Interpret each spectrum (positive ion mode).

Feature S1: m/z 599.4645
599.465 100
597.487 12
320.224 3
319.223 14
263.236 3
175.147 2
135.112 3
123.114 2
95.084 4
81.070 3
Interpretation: By mass alone: 95.084 C7H11+. Retention 10.2 min.

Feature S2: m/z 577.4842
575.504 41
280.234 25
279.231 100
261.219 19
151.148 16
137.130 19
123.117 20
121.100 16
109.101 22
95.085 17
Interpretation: Tentative composition C36H65O5+. Another ion of the same compound would help confirm this. (p = 0.67). Retention 10.3 min.
Peak formulas, by exact mass: 279.231: C18H31O2+; 261.219: C18H29O+; 151.148: C11H19+; 121.100: C9H13+; 109.101: C8H13+; 95.085: C7H11+

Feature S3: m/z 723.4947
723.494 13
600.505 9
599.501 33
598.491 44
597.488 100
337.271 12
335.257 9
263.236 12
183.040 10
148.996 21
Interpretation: Tentative composition C39H73NaO8P+. Another ion of the same compound would help confirm this. Retention 10.4 min.

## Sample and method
Source given for the study: food metagenome
MS platform: maXis
Study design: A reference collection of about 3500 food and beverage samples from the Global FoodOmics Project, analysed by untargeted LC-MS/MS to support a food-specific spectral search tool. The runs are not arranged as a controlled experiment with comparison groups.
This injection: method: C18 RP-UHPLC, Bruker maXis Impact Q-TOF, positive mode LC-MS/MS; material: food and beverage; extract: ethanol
Title: Global Foodomics dataset 3500
Keywords: food
MassIVE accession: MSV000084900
